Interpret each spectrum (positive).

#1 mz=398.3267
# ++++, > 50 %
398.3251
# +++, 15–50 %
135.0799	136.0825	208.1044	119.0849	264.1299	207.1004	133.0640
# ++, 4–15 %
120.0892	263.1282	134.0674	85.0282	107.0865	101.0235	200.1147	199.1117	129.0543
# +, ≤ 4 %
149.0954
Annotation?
Best ion formula, uncertain: C23H44NO4+. Eluted at 1.2 min.
Peak assignments: 398.3251 C23H44NO4+ (precursor) | 207.1004 C12H15O3+ (C11H29NO lost) | 199.1117 C14H15O+ (C9H29NO3 lost) | 149.0954 C10H13O+ | 135.0799 C9H11O+ | 133.0640 C9H9O+ | 129.0543 C6H9O3+ | 119.0849 C9H11+ | 107.0865 C8H11+ | 101.0235 C4H5O3+ | 85.0282 C4H5O2+

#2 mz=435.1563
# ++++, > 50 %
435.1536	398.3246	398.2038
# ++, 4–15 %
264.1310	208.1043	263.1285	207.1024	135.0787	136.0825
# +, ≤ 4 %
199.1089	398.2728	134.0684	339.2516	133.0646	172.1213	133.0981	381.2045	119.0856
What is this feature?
Best ion formula, uncertain: C22H28O7P+. Possibly formed in the source. Some main peaks are unassigned, so the spectrum may be mixed. Eluted at 1.2 min.

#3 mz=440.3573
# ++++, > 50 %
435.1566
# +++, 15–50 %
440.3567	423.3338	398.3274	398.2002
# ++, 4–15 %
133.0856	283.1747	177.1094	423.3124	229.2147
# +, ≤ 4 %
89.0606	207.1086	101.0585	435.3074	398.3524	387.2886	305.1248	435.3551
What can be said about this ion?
Best ion formula, uncertain: C22H50NO7+. A better scan would help confirm this. Eluted at 1.2 min.

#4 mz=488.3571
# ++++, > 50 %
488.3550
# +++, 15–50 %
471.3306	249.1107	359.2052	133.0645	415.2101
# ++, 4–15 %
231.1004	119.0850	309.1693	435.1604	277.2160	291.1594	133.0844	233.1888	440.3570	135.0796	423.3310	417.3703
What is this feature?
[M+NH4]+ of C26H46O7, probably CC(C)(C)CC(C)(C)c1ccc(OCCOCCOCCOCCOCCOCCO)cc1. Class: Benzene and substituted derivatives. Eluted at 1.2 min.
Peak assignments: 488.3550 C26H50NO7+ (precursor) | 471.3306 C26H47O7+ (NH3 lost) | 423.3310 C22H47O7+ (C4H3N lost) | 359.2052 C18H31O7+ (C8H19N lost) | 249.1107 C14H17O4+ | 233.1888 C16H25O+ | 231.1004 C14H15O3+ | 135.0796 C9H11O+ | 133.0645 C9H9O+ | 119.0850 C9H11+
Structure candidates for C26H46O7 [M+NH4]+, most likely first: CC(C)(C)CC(C)(C)c1ccc(OCCOCCOCCOCCOCCOCCO)cc1, p=0.75 | other, p=0.25

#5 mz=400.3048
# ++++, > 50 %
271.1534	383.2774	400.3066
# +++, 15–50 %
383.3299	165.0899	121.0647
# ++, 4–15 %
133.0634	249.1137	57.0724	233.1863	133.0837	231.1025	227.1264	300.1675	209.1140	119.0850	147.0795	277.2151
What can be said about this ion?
Best ion formula, uncertain: C22H42NO5+. The call may need more than this one scan. Eluted at 1.2 min.
Peak assignments: 400.3066 C22H42NO5+ (precursor) | 383.2774 C22H39O5+ (NH3 lost) | 271.1534 C14H23O5+ (C8H19N lost) | 227.1264 C12H19O4+ (C10H23NO lost) | 147.0795 C10H11O+ | 121.0647 C8H9O+ | 119.0850 C9H11+
Structure candidates for C22H38O5 [M+NH4]+, most likely first: Triton X-45(n=4), CC(C)(C)CC(C)(C)c1ccc(OCCOCCOCCOCCO)cc1, p=0.35 | other, p=0.65

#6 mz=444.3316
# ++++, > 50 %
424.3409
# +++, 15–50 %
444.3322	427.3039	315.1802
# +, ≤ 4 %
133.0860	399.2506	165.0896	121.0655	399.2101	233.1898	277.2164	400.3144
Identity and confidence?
The ion is C24H46NO6+. A better scan would help confirm this. Some main peaks are unassigned, so the spectrum may be mixed. Eluted at 1.2 min.

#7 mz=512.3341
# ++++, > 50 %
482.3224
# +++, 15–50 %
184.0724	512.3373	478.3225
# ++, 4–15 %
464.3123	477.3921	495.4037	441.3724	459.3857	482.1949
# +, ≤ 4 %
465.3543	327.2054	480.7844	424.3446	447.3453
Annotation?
Best ion formula, uncertain: C24H51NO8P+. Class: Glycerophospholipids. Eluted at 1.2 min.
Peak assignments: 512.3373 C24H51NO8P+ (precursor) | 482.3224 C23H49NO7P+ (CH2O lost) | 464.3123 C23H47NO6P+ (CH4O2 lost) | 184.0724 C5H15NO4P+

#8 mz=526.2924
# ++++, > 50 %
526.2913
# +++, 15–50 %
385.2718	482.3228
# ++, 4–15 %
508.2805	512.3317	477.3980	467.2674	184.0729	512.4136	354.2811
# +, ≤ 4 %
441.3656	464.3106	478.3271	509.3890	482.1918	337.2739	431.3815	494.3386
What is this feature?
The ion is C27H45NO7P+. Eluted at 1.2 min.

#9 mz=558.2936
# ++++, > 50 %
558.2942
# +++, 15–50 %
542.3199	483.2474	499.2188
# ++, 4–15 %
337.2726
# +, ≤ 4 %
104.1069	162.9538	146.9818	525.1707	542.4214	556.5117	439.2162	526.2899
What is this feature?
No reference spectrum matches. No confident formula. Losses from the precursor: C3H9N to 499.2188. Low-mass fragments fit 104.1069 C5H14NO+. Eluted at 1.2 min.

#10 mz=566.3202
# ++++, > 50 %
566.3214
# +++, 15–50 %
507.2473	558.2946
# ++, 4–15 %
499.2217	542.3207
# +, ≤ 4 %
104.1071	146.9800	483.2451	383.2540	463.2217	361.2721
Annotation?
Likely formula C28H50NO7P ([M+Na]+, ion C28H50NNaO7P+). Class: Glycerophospholipids. Eluted at 1.2 min.
Peak assignments: 566.3214 C28H50NNaO7P+ (precursor) | 507.2473 C25H41NaO7P+ (C3H9N lost) | 104.1071 C5H14NO+

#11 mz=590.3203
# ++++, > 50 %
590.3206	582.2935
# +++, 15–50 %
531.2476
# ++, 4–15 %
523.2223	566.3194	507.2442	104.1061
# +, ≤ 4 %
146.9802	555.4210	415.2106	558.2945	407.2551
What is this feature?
Best ion formula, uncertain: C30H50NNaO7P+. Eluted at 1.2 min.

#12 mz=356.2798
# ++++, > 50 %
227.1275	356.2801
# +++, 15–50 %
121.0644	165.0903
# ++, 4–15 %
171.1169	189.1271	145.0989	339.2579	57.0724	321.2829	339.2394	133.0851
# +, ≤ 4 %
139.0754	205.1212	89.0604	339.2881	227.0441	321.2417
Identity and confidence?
Tentatively CC(C)(C)CC(C)(C)c1ccc(OCCOCCOCCO)cc1 (C20H34O4, [M+NH4]+). Eluted at 1.3 min.
Peak assignments: 356.2801 C20H38NO4+ (precursor) | 227.1275 C12H19O4+ (C8H19N lost) | 189.1271 C13H17O+ (C7H21NO3 lost) | 171.1169 C13H15+ (C7H23NO4 lost) | 165.0903 C10H13O2+ (C10H25NO2 lost) | 121.0644 C8H9O+
Structure candidates for C20H34O4 [M+NH4]+, most likely first: CC(C)(C)CC(C)(C)c1ccc(OCCOCCOCCO)cc1, p=0.61 | CCCCCC(C)(C)c1ccc(OCCOCCOCCO)cc1, p=0.06 | other, p=0.33

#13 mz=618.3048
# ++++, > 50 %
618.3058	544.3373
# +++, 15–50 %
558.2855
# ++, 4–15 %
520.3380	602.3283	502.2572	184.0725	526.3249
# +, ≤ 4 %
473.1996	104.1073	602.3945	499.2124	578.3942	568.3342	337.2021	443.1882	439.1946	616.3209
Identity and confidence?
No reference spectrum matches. No confident formula. Losses from the precursor: C2H4O2 to 558.2855. Low-mass fragments fit 104.1073 C5H14NO+. Eluted at 1.3 min.

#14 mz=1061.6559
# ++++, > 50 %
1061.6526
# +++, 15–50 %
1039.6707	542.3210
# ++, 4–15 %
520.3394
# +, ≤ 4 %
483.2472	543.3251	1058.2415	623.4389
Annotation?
The ion is C52H100N2NaO14P2+. Another ion of the same compound would help confirm this. Eluted at 1.3 min.

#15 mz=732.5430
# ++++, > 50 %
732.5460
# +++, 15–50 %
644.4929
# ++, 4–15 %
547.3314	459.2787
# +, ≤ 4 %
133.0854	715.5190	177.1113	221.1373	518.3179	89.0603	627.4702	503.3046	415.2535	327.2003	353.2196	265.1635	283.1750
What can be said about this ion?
Best ion formula, uncertain: C36H78NO13+. Eluted at 1.5 min.
Peak assignments: 732.5460 C36H78NO13+ (precursor) | 715.5190 C36H75O13+ (NH3 lost) | 547.3314 C24H51O13+ (C12H27N lost) | 518.3179 C22H48NO12+ | 459.2787 C20H43O11+ | 221.1373 C10H21O5+ | 177.1113 C8H17O4+ | 133.0854 C6H13O3+ | 89.0603 C4H9O2+

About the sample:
Run details: run type: pooled QC
Study: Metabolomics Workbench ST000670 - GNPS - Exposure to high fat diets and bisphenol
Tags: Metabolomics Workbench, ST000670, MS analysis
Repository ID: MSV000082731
